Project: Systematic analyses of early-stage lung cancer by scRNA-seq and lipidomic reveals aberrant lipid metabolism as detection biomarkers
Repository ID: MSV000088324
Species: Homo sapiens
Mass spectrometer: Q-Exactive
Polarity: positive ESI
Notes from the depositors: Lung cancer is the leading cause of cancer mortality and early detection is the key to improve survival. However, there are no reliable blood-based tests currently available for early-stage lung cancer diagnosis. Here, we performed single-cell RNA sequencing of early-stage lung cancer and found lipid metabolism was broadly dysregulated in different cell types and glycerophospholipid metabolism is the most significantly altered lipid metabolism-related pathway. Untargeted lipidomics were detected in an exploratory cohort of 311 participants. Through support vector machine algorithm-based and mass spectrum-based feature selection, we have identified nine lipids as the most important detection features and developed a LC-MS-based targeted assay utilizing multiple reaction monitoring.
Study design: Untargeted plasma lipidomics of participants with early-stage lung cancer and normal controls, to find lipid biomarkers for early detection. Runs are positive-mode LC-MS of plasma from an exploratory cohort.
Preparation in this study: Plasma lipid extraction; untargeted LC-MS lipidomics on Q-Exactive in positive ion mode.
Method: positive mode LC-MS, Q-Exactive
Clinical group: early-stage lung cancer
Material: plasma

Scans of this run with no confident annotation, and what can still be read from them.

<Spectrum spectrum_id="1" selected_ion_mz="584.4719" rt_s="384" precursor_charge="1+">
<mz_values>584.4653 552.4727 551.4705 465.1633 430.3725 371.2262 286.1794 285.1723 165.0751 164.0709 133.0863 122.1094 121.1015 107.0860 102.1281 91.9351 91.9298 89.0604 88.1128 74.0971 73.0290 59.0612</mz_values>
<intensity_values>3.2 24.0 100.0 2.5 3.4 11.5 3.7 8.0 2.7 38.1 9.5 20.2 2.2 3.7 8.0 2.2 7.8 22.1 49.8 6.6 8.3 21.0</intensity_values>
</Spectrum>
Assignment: Small ions: 102.1281 C6H16N+, 89.0604 C4H9O2+, 88.1128 C5H14N+, 74.0971 C4H12N+, 73.0290 C3H5O2+, 59.0612 C2H7N2+. Commonly read as 89.0604 (polyethylene glycol unit), though other structures fit.

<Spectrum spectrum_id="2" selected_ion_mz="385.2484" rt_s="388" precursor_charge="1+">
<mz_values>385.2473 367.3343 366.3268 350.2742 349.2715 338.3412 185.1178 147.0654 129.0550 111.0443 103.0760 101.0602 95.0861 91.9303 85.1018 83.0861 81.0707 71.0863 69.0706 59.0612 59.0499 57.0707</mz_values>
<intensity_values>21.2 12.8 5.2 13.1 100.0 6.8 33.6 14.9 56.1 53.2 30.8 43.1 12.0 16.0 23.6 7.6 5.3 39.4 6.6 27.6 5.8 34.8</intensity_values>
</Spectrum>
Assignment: Losses from the precursor: HCl to 349.2715. Small ions: 95.0861 C7H11+, 85.1018 C6H13+, 83.0861 C6H11+, 81.0707 C6H9+, 71.0863 C5H11+, 69.0706 C5H9+, 59.0612 C2H7N2+, 59.0499 C3H7O+, 57.0707 C4H9+.

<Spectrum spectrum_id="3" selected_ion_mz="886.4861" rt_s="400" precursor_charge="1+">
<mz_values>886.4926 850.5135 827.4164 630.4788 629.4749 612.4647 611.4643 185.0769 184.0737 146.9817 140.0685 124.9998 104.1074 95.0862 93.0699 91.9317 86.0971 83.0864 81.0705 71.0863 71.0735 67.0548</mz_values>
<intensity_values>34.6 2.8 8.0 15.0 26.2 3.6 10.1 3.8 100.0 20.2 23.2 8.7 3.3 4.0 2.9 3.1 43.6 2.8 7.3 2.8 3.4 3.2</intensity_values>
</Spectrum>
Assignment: Small ions: 86.0971 C5H12N+, 81.0705 C6H9+.

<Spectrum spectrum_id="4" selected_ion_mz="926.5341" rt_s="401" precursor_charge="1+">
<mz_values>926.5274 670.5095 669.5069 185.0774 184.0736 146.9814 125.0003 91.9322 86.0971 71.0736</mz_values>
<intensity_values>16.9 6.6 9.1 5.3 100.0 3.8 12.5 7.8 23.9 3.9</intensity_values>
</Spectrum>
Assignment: Ion formula probably C50H82KNO10P+.
Assigned peaks: 86.0971 = C5H12N+ | 926.5274 = precursor

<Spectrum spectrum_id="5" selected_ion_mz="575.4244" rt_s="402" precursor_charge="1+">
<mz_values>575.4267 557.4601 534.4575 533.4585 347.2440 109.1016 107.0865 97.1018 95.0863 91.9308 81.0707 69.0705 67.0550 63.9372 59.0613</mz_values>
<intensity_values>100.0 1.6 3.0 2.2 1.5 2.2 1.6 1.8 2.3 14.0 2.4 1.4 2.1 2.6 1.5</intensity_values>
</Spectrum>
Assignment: Small ions: 109.1016 C8H13+, 107.0865 C8H11+, 97.1018 C7H13+, 95.0863 C7H11+, 81.0707 C6H9+, 69.0705 C5H9+, 67.0550 C5H7+, 59.0613 C2H7N2+.

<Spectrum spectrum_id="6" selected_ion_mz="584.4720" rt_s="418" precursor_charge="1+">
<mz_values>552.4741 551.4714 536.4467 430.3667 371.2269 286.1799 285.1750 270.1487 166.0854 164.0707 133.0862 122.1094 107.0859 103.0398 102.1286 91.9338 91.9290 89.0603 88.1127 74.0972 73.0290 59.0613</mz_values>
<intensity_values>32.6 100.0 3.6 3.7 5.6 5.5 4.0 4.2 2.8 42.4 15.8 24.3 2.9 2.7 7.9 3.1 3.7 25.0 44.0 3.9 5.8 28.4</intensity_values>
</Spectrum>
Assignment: Ion formula probably C30H66NO9+. The call may need more than this one scan.

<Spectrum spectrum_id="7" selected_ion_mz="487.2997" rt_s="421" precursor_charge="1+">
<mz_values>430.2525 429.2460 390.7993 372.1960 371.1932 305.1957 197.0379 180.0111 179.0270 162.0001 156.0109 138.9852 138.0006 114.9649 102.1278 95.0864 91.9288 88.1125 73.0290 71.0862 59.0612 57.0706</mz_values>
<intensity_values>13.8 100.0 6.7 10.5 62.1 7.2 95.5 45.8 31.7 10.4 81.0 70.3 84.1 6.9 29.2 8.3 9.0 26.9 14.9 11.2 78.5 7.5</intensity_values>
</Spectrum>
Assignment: Candidate ion formulas, none certain: C28H43N2O3S+ (92% of fragment height). Small ions: 102.1278 C6H16N+, 95.0864 C7H11+, 88.1125 C5H14N+, 73.0290 C3H5O2+, 71.0862 C5H11+, 59.0612 C2H7N2+, 57.0706 C4H9+.

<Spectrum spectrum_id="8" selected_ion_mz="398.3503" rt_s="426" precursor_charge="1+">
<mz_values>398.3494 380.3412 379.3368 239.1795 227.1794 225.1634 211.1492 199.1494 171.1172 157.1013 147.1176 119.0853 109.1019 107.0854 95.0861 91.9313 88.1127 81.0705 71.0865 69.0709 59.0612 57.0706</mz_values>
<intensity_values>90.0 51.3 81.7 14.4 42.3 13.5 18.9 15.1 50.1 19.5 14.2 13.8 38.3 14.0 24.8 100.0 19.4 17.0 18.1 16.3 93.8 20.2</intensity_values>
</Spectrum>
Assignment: Ion formula probably C28H45O+. What was isolated is the M+1 isotope of that ion.

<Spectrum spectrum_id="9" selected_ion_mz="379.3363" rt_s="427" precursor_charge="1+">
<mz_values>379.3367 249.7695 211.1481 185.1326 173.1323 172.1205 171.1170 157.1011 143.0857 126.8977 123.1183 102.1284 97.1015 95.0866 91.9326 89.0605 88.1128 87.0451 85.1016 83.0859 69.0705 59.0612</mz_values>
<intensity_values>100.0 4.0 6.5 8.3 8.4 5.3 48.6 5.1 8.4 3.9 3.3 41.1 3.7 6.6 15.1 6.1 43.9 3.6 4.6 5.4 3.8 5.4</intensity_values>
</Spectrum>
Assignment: Ion formula C28H43+; adduct and structure open. This ion alone may not settle the call.

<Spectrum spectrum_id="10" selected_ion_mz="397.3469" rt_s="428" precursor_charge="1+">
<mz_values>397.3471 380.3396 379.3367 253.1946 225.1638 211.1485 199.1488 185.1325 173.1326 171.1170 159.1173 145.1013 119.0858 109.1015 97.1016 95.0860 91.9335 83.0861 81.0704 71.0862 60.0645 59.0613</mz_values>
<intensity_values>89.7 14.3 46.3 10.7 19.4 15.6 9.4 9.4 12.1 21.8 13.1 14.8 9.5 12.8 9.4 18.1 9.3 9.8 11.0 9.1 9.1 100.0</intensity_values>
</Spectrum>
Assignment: Ion formula C28H45O+; adduct and structure open.
Assigned peaks: 71.0862 = C5H11+ | 81.0704 = C6H9+ | 83.0861 = C6H11+ | 95.0860 = C7H11+ | 97.1016 = C7H13+ | 109.1015 = C8H13+ | 119.0858 = C9H11+ | 145.1013 = C11H13+ | 159.1173 = C12H15+ | 171.1170 = C13H15+ | 173.1326 = C13H17+ | 185.1325 = C14H17+ | 199.1488 = C15H19+ | 211.1485 = C16H19+ | 225.1638 = C17H21+ | 253.1946 = C19H25+ | 379.3367 = C28H43+ loss of H2O | 397.3471 = precursor

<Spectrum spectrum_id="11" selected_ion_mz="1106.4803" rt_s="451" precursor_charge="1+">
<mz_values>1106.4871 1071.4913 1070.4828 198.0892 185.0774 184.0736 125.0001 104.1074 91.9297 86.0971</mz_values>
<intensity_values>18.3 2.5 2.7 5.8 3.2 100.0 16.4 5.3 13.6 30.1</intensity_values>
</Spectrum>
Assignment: Small ions: 104.1074 C5H14NO+, 86.0971 C5H12N+.

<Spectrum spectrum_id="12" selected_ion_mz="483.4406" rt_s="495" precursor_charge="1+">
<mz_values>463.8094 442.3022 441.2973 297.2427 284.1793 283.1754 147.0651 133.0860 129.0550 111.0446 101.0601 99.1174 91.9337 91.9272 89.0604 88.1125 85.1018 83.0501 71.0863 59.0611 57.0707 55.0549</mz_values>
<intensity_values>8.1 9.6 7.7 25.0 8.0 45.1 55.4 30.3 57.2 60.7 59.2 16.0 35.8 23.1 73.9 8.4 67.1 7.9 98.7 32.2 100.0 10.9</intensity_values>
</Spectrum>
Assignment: C30H59O4+; most likely C30H58O4 as [M+H]+. No structure assigned. Likely class: Fatty Acyls.
Structure candidates for C30H58O4 [M+H]+, most likely first: bis(10-methylundecyl) hexanedioate, CC(C)CCCCCCCCCOC(=O)CCCCC(=O)OCCCCCCCCCC(C)C (0.07) | didodecyl hexanedioate, CCCCCCCCCCCCOC(=O)CCCCC(=O)OCCCCCCCCCCCC (0.04) | not listed (0.89)
Assigned peaks: 55.0549 = C4H7+ | 57.0707 = C4H9+ | 71.0863 = C5H11+ | 83.0501 = C5H7O+ | 85.1018 = C6H13+ | 99.1174 = C7H15+ | 101.0601 = C5H9O2+ | 111.0446 = C6H7O2+ | 129.0550 = C6H9O3+ | 147.0651 = C6H11O4+ | 297.2427 = C18H33O3+

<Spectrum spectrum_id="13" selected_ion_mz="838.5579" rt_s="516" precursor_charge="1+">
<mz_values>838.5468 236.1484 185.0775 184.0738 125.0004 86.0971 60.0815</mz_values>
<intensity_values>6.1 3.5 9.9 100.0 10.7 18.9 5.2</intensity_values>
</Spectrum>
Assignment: Small ions: 86.0971 C5H12N+, 60.0815 C3H10N+.

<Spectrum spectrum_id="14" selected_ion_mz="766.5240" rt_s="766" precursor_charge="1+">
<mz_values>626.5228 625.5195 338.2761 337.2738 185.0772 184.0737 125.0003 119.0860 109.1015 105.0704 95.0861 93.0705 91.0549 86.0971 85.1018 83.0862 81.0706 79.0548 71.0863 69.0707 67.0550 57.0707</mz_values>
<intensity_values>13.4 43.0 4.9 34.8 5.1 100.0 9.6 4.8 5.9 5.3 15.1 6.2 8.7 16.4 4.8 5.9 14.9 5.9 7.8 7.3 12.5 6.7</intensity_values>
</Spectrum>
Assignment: Small ions: 109.1015 C8H13+, 105.0704 C8H9+, 95.0861 C7H11+, 93.0705 C7H9+, 91.0549 C7H7+, 86.0971 C5H12N+, 83.0862 C6H11+, 81.0706 C6H9+, 79.0548 C6H7+, 71.0863 C5H11+, 69.0707 C5H9+, 67.0550 C5H7+, 57.0707 C4H9+.

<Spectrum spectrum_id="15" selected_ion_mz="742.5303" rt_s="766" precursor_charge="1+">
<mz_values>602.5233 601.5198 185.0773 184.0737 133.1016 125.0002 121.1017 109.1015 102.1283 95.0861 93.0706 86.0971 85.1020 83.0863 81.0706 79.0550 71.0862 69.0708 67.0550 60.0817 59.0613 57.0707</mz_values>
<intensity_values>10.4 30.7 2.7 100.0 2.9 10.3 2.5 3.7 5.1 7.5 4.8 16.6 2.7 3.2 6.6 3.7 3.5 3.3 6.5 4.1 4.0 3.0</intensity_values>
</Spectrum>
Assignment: Ion formula probably C39H78NNaO8P+. This ion alone may not settle the call.
Assigned peaks: 60.0817 = C3H10N+ | 67.0550 = C5H7+ | 81.0706 = C6H9+ | 86.0971 = C5H12N+ | 93.0706 = C7H9+ | 95.0861 = C7H11+ | 102.1283 = C6H16N+ | 601.5198 = C37H70NaO4+
